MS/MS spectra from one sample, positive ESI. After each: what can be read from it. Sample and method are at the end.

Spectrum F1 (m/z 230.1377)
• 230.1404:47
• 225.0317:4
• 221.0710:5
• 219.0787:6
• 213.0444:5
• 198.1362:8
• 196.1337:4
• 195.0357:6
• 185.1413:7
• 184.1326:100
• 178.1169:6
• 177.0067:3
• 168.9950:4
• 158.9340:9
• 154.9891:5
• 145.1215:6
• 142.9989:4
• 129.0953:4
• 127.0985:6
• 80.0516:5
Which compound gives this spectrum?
Ion formula C11H20NO4+; adduct and structure open. This scan alone may not settle the call. (p = 0.95). Observed at 2.1 min.
Peaks: 145.1215 C8H17O2+; 184.1326 C10H18NO2+; 230.1404 C11H20NO4+ precursor

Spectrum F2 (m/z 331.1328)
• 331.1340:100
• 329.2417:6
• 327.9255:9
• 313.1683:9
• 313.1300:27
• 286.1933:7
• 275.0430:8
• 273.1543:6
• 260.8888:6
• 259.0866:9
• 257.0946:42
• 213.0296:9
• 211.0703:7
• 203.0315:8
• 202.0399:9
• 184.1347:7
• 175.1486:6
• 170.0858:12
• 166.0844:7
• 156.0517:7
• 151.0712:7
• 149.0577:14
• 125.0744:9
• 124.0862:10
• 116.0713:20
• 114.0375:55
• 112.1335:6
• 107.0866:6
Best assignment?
Neutral losses: C6H12O6 to 151.0712. Small ions: 116.0713 C5H10NO2+, 107.0866 C8H11+. Observed at 2.4 min.

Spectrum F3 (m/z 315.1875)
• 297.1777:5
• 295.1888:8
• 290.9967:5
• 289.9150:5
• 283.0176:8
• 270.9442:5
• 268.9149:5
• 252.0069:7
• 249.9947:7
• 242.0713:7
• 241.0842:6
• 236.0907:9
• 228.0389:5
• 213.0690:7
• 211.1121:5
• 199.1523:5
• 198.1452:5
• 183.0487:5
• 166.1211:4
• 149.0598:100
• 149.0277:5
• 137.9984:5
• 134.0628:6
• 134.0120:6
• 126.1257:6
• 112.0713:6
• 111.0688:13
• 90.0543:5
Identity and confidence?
Ranked ion formulas (unconfirmed): C14H27N4O2S+ (48% of fragment height). Observed at 2.9 min.

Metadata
Sample origin: Homo sapiens
Instrument: impact
Run details: time: day 2; extract: ethanol-water (9:1); method: C18 reverse phase, ESI positive, Maxis Impact HD; clinical group: healthy; material: feces
Dataset: Malawi Legume Study
